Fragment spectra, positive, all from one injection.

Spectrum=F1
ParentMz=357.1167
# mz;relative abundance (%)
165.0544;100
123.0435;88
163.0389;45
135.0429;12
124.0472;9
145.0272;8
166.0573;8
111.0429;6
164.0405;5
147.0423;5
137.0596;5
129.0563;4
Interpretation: [M+H]+ of C16H20O9; a weak lead is O=C(CCc1ccc(O)c(O)c1)OC1CC(O)(C(=O)O)CC(O)C1O or something close to it. Likely class: Organooxygen compounds. (p = 0.51). RT 1.9 min.
Candidates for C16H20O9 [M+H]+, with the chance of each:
O=C(CCc1ccc(O)c(O)c1)OC1CC(O)(C(=O)O)CC(O)C1O: 0.36
O=C(CCc1ccc(O)c(O)c1)OC1C(O)CC(O)(C(=O)O)CC1O (in silico): 0.03
none of these: 0.61
Peaks:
165.0544 = C9H9O3+
163.0389 = C9H7O3+
145.0272 = C9H5O2+
137.0596 = C8H9O2+
135.0429 = C8H7O2+
123.0435 = C7H7O2+
111.0429 = C6H7O2+

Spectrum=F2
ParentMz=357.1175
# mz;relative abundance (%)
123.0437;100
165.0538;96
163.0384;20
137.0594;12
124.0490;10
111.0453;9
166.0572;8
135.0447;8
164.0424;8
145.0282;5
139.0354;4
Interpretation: [M+H]+ of C16H20O9; a weak lead is O=C(CCc1ccc(O)c(O)c1)OC1CC(O)(C(=O)O)CC(O)C1O or something close to it. Likely class: Organooxygen compounds. (p = 0.51). RT 1.9 min.
Candidates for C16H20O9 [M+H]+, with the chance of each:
O=C(CCc1ccc(O)c(O)c1)OC1CC(O)(C(=O)O)CC(O)C1O: 0.36
O=C(CCc1ccc(O)c(O)c1)OC1C(O)CC(O)(C(=O)O)CC1O (in silico): 0.03
none of these: 0.61
Peaks:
165.0538 = C9H9O3+
163.0384 = C9H7O3+
145.0282 = C9H5O2+
137.0594 = C8H9O2+
135.0447 = C8H7O2+
123.0437 = C7H7O2+

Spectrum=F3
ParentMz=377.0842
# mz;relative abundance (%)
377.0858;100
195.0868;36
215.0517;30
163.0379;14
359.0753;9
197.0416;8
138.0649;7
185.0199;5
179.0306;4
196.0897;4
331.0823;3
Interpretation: Ion formula C16H18NaO9+; adduct and structure open. Likely class: Organooxygen compounds. (p = 1.00). RT 2.1 min.
Peaks:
377.0858 = C16H18NaO9+ (precursor)
215.0517 = C7H12NaO6+
197.0416 = C7H10NaO5+
185.0199 = C9H6NaO3+
179.0306 = C7H8NaO4+
163.0379 = C9H7O3+

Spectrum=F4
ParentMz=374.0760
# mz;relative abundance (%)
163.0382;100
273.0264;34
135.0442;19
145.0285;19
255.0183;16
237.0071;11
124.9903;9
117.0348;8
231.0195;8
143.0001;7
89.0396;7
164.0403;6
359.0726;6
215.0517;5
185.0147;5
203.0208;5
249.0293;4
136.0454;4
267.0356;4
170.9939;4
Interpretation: Ranked ion formulas (unconfirmed): C15H15F3N3O3S+ 0.85. Top candidate: [M+H]+ of C15H14F3N3O3S. If C15H15F3N3O3S+: assigned ions: 255.0183 C11H6F3N2S+, 117.0348 C5H6FO2+, 89.0396 C4H6FO+. RT 2.3 min.

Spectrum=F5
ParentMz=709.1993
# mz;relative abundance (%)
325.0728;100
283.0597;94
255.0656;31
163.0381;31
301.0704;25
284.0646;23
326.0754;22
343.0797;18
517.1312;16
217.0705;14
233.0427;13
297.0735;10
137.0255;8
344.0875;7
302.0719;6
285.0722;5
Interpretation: Ion C32H37O18+, likely [M+H]+ of C32H36O18; structure open. (p = 0.83). RT 2.7 min.
Peaks:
517.1312 = C25H25O12+
343.0797 = C18H15O7+
301.0704 = C16H13O6+
297.0735 = C17H13O5+
283.0597 = C16H11O5+
255.0656 = C15H11O4+
233.0427 = C12H9O5+
217.0705 = C9H13O6+
163.0381 = C9H7O3+

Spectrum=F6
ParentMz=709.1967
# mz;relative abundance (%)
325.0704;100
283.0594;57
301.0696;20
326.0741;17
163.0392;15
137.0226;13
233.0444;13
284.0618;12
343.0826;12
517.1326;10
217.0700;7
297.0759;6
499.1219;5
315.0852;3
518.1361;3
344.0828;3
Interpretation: Ion C32H37O18+, likely [M+H]+ of C32H36O18; structure open. (p = 0.84). RT 2.8 min.
Peaks:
517.1326 = C25H25O12+
499.1219 = C25H23O11+
325.0704 = C18H13O6+
301.0696 = C16H13O6+
297.0759 = C17H13O5+
283.0594 = C16H11O5+
233.0444 = C12H9O5+
217.0700 = C9H13O6+
163.0392 = C9H7O3+
137.0226 = C7H5O3+

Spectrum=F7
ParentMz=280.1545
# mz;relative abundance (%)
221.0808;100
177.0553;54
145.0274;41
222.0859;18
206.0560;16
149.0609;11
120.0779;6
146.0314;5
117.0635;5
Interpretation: [M]+ of C15H22NO4, probably Feruloylcholine, COc1cc(C=CC(=O)OCC[N+](C)(C)C)ccc1O. Likely class: Cinnamic acids and derivatives. (p = 0.77). RT 2.8 min.
Candidates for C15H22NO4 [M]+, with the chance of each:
Feruloylcholine, COc1cc(C=CC(=O)OCC[N+](C)(C)C)ccc1O: 0.77
COc1ccc(C=CC(=O)OCC[N+](C)(C)C)cc1O: 0.05
none of these: 0.18
Peaks:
221.0808 = C12H13O4+ from *CCOC(=O)C=Cc1ccc(O)c(OC)c1
206.0560 = C11H10O4+•
177.0553 = C10H9O3+ feruloyl acylium
145.0274 = C9H5O2+

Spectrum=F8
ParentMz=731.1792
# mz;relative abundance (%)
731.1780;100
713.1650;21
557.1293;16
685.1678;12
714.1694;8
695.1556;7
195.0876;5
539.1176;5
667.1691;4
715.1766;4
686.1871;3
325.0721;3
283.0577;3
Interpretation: Ion C32H36NaO18+, likely [M+Na]+ of C32H36O18; structure open. (p = 0.84). RT 2.8 min.
Candidates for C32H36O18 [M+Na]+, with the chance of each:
O=C(OC1CC(O)(C(=O)O)CC(O)C1O)C1C(C(=O)OC2CC(O)(C(=O)O)CC(O)C2O)C(c2ccc(O)c(O)c2)C1c1ccc(O)c(O)c1: 0.48
none of these: 0.52
Peaks:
731.1780 = C32H36NaO18+ (precursor)
713.1650 = C32H34NaO17+ (loss of H2O)
325.0721 = C9H18NaO11+
283.0577 = C14H12NaO5+

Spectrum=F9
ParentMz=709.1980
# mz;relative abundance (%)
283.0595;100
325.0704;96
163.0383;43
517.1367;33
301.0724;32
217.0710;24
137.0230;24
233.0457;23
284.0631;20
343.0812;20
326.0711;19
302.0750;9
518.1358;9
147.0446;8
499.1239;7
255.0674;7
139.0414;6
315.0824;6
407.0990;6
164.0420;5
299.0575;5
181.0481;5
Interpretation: Ion C32H37O18+, likely [M+H]+ of C32H36O18; structure open. (p = 0.84). RT 2.9 min.
Peaks:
517.1367 = C18H29O17+
499.1239 = C25H23O11+
343.0812 = C18H15O7+
325.0704 = C18H13O6+
283.0595 = C16H11O5+
217.0710 = C9H13O6+
181.0481 = C9H9O4+
163.0383 = C9H7O3+
147.0446 = C9H7O2+
137.0230 = C7H5O3+

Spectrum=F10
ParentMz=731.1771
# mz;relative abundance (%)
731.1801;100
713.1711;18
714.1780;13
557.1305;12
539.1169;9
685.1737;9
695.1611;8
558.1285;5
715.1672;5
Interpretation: Ion C32H36NaO18+, likely [M+Na]+ of C32H36O18; structure open. (p = 0.82). RT 2.9 min.
Candidates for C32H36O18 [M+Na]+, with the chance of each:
O=C(OC1CC(O)(C(=O)O)CC(O)C1O)C1C(C(=O)OC2CC(O)(C(=O)O)CC(O)C2O)C(c2ccc(O)c(O)c2)C1c1ccc(O)c(O)c1: 0.48
none of these: 0.52
Peaks:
731.1801 = C32H36NaO18+ (precursor)
714.1780 = C32H35NaO17+•
713.1711 = C32H34NaO17+ (loss of H2O)
685.1737 = C31H34NaO16+ (loss of CH2O2)

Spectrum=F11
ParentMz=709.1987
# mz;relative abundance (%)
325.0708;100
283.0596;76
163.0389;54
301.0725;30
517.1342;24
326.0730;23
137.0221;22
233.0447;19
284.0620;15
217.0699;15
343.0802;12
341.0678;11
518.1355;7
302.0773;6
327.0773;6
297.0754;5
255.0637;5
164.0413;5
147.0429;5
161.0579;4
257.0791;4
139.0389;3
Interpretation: Ion C32H37O18+, likely [M+H]+ of C32H36O18; structure open. (p = 0.84). RT 2.9 min.
Peaks:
517.1342 = C25H25O12+
343.0802 = C18H15O7+
325.0708 = C18H13O6+
297.0754 = C17H13O5+
283.0596 = C16H11O5+
255.0637 = C15H11O4+
233.0447 = C12H9O5+
217.0699 = C9H13O6+
163.0389 = C9H7O3+
147.0429 = C9H7O2+
137.0221 = C7H5O3+

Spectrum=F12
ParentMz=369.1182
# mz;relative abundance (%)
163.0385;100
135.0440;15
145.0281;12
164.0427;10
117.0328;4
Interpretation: Ion C17H21O9+, likely [M+H]+ of C17H20O9; structure open. Likely class: Cinnamic acids and derivatives. (p = 0.99). RT 3.0 min.
Candidates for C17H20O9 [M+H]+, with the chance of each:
Methyl chlorogenate, COC(=O)C1(O)CC(O)C(O)C(OC(=O)C=Cc2ccc(O)c(O)c2)C1: 0.30
Methyl-4-O-caffeoylquinate, COC(=O)C1(O)CC(O)C(OC(=O)C=Cc2ccc(O)c(O)c2)C(O)C1: 0.11
3-O-caffeoyl-1-methylquinic acid, COC1(C(=O)O)CC(O)C(O)C(OC(=O)C=Cc2ccc(O)c(O)c2)C1: 0.07
COC1(C(=O)O)CC(O)C(OC(=O)C=Cc2ccc(O)c(O)c2)C(O)C1: 0.03
COC1(C(=O)O)CCC(OC(=O)C=Cc2ccc(O)c(O)c2)C(O)C1O: 0.03
none of these: 0.46
Peaks:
163.0385 = C9H7O3+
145.0281 = C9H5O2+
135.0440 = C8H7O2+
117.0328 = C8H5O+

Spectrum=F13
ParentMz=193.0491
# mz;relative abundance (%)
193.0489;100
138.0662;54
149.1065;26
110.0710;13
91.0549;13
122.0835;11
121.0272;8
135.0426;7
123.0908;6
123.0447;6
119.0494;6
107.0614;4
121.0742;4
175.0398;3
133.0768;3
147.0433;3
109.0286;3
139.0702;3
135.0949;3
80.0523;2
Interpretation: Ion C10H9O4+, likely [M+H]+ of C10H8O4; structure open. RT 3.2 min.

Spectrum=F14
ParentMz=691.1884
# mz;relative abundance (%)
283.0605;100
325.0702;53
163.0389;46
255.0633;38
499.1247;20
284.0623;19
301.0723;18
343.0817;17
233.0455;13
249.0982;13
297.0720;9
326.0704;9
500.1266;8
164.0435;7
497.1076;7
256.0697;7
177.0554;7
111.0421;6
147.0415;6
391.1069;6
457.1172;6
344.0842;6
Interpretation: Best ion formula, uncertain: C32H35O17+. (p = 0.80). RT 3.2 min.
Peaks:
499.1247 = C25H23O11+
497.1076 = C25H21O11+
457.1172 = C16H25O15+
391.1069 = C12H23O14+
343.0817 = C18H15O7+
325.0702 = C18H13O6+
283.0605 = C16H11O5+
255.0633 = C15H11O4+
163.0389 = C9H7O3+

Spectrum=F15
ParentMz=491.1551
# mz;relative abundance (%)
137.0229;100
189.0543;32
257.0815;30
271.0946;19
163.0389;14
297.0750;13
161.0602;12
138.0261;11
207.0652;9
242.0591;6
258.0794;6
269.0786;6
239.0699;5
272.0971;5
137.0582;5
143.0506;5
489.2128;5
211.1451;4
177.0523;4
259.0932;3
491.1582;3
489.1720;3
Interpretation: Best ion formula, uncertain: C24H27O11+. (p = 0.75). RT 3.3 min.
Peaks:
491.1582 = C24H27O11+ (precursor)
297.0750 = C17H13O5+
271.0946 = C16H15O4+
257.0815 = C15H13O4+
239.0699 = C15H11O3+
207.0652 = C11H11O4+
189.0543 = C11H9O3+
163.0389 = C9H7O3+
161.0602 = C10H9O2+
137.0229 = C7H5O3+

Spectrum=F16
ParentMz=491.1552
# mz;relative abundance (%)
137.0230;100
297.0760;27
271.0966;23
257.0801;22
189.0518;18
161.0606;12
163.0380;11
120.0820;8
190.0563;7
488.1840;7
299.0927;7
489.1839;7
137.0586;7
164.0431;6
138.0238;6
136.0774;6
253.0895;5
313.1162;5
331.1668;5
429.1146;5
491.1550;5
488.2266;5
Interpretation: Best ion formula, uncertain: C24H27O11+. (p = 0.75). RT 3.4 min.
Peaks:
491.1550 = C24H27O11+ (precursor)
429.1146 = C22H21O9+ (loss of C2H6O2)
297.0760 = C17H13O5+
271.0966 = C16H15O4+
257.0801 = C15H13O4+
163.0380 = C9H7O3+
137.0586 = C8H9O2+
137.0230 = C7H5O3+

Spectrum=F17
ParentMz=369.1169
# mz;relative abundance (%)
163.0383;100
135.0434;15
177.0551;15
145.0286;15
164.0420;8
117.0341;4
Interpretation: Ion C17H21O9+, likely [M+H]+ of C17H20O9; structure open. Likely class: Cinnamic acids and derivatives. (p = 0.97). RT 3.6 min.
Candidates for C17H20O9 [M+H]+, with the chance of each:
Methyl chlorogenate, COC(=O)C1(O)CC(O)C(O)C(OC(=O)C=Cc2ccc(O)c(O)c2)C1: 0.30
Methyl-4-O-caffeoylquinate, COC(=O)C1(O)CC(O)C(OC(=O)C=Cc2ccc(O)c(O)c2)C(O)C1: 0.11
3-O-caffeoyl-1-methylquinic acid, COC1(C(=O)O)CC(O)C(O)C(OC(=O)C=Cc2ccc(O)c(O)c2)C1: 0.07
COC1(C(=O)O)CC(O)C(OC(=O)C=Cc2ccc(O)c(O)c2)C(O)C1: 0.03
COC1(C(=O)O)CCC(OC(=O)C=Cc2ccc(O)c(O)c2)C(O)C1O: 0.03
none of these: 0.46
Peaks:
177.0551 = C10H9O3+
163.0383 = C9H7O3+
145.0286 = C9H5O2+
135.0434 = C8H7O2+

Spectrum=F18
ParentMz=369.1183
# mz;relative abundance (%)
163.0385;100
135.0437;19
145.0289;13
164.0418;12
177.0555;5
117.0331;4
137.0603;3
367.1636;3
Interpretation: Ion C17H21O9+, likely [M+H]+ of C17H20O9; structure open. Likely class: Cinnamic acids and derivatives. (p = 0.97). RT 3.6 min.
Candidates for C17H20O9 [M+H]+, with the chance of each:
Methyl chlorogenate, COC(=O)C1(O)CC(O)C(O)C(OC(=O)C=Cc2ccc(O)c(O)c2)C1: 0.30
Methyl-4-O-caffeoylquinate, COC(=O)C1(O)CC(O)C(OC(=O)C=Cc2ccc(O)c(O)c2)C(O)C1: 0.11
3-O-caffeoyl-1-methylquinic acid, COC1(C(=O)O)CC(O)C(O)C(OC(=O)C=Cc2ccc(O)c(O)c2)C1: 0.07
COC1(C(=O)O)CC(O)C(OC(=O)C=Cc2ccc(O)c(O)c2)C(O)C1: 0.03
COC1(C(=O)O)CCC(OC(=O)C=Cc2ccc(O)c(O)c2)C(O)C1O: 0.03
none of these: 0.46
Peaks:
163.0385 = C9H7O3+
145.0289 = C9H5O2+
135.0437 = C8H7O2+
117.0331 = C8H5O+

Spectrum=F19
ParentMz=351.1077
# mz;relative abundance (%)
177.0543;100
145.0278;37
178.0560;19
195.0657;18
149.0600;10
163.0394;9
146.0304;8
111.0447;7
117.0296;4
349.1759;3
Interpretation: Ion formula C17H19O8+; adduct and structure open. Likely class: Cinnamic acids and derivatives. (p = 1.00). RT 3.6 min.
Candidates, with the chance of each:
3-O-Feruloylquinic acid, COc1cc(C=CC(=O)OC2CC(O)(C(=O)O)CC(O)C2O)ccc1O as [M+H-H2O]+: 0.30
3-Feruloyl-1,5-quinolactone, COc1cc(C=CC(=O)OC2CC3(O)CC(OC3=O)C2O)ccc1O as [M+H]+: 0.10
4-Feruloyl-1,5-quinolactone, COc1cc(C=CC(=O)OC2C(O)CC3(O)CC2OC3=O)ccc1O as [M+H]+: 0.08
4-Feruloylquinic acid, COc1cc(C=CC(=O)OC2C(O)CC(O)(C(=O)O)CC2O)ccc1O as [M+H-H2O]+: 0.07
COc1cc(C=CC(=O)OC2CC(C(=O)O)=CC(O)C2O)ccc1O as [M+H]+: 0.04
none of these: 0.41
Peaks:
195.0657 = C10H11O4+
177.0543 = C10H9O3+
163.0394 = C9H7O3+
149.0600 = C9H9O2+
145.0278 = C9H5O2+
111.0447 = C6H7O2+

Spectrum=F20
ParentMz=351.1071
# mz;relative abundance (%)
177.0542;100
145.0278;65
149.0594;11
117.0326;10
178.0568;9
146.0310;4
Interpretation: Ion formula C17H19O8+; adduct and structure open. Likely class: Cinnamic acids and derivatives. (p = 1.00). RT 3.9 min.
Candidates, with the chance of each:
3-O-Feruloylquinic acid, COc1cc(C=CC(=O)OC2CC(O)(C(=O)O)CC(O)C2O)ccc1O as [M+H-H2O]+: 0.30
3-Feruloyl-1,5-quinolactone, COc1cc(C=CC(=O)OC2CC3(O)CC(OC3=O)C2O)ccc1O as [M+H]+: 0.10
4-Feruloyl-1,5-quinolactone, COc1cc(C=CC(=O)OC2C(O)CC3(O)CC2OC3=O)ccc1O as [M+H]+: 0.08
4-Feruloylquinic acid, COc1cc(C=CC(=O)OC2C(O)CC(O)(C(=O)O)CC2O)ccc1O as [M+H-H2O]+: 0.07
COc1cc(C=CC(=O)OC2CC(C(=O)O)=CC(O)C2O)ccc1O as [M+H]+: 0.04
none of these: 0.41
Peaks:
177.0542 = C10H9O3+
149.0594 = C9H9O2+
145.0278 = C9H5O2+
117.0326 = C8H5O+

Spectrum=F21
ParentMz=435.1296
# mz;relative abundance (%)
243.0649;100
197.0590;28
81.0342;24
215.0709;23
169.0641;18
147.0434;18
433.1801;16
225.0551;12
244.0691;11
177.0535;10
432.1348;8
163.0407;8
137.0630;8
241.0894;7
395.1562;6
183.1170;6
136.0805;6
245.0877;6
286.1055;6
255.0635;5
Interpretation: Best ion formula, uncertain: C21H23O10+. (p = 0.56). RT 3.9 min.
Peaks:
255.0635 = C15H11O4+
243.0649 = C14H11O4+
225.0551 = C14H9O3+
215.0709 = C13H11O3+
197.0590 = C13H9O2+
183.1170 = C14H15+
177.0535 = C10H9O3+
169.0641 = C12H9O+
147.0434 = C9H7O2+
81.0342 = C5H5O+

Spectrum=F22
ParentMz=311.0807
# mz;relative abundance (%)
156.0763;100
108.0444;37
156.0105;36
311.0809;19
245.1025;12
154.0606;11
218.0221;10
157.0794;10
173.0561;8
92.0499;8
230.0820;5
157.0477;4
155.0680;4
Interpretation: [M+H]+ of C12H14N4O4S, probably Sulfadimethoxine, COc1cc(NS(=O)(=O)c2ccc(N)cc2)nc(OC)n1. Likely class: Benzene and substituted derivatives. (p = 0.79). RT 4.3 min.
Candidates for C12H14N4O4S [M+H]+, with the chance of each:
Sulfadimethoxine, COc1cc(NS(=O)(=O)c2ccc(N)cc2)nc(OC)n1: 0.79
sulphamoprine, COc1cc(OC)nc(NS(=O)(=O)c2ccc(N)cc2)n1: 0.09
Sulfadoxine, COc1ncnc(NS(=O)(=O)c2ccc(N)cc2)c1OC: 0.05
none of these: 0.07
Peaks:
311.0809 = C12H15N4O4S+ (precursor)
245.1025 = C12H13N4O2+ (loss of H2O2S)
218.0221 = C6H8N3O4S+ from *S(=O)(=O)Nc1cc(OC)nc(OC)n1
173.0561 = C6H9N2O4+
156.0763 = C6H10N3O2+ from *Nc1cc(OC)nc(OC)n1
156.0105 = C6H6NO2S+ from *S(=O)(=O)c1ccc(N)cc1
154.0606 = C6H8N3O2+ from *Nc1cc(OC)nc(OC)n1
108.0444 = C6H6NO+
92.0499 = C6H6N+ from *c1ccc(N)cc1

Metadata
Source given for the study: food metagenome
MS platform: maXis
Method: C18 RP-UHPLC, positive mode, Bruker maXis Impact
Extract: ethanol extraction
Beverage category: coffee
Material: Triton Blend Medium; Club med; Fair trade certified; organic
Title: GFOP beverage
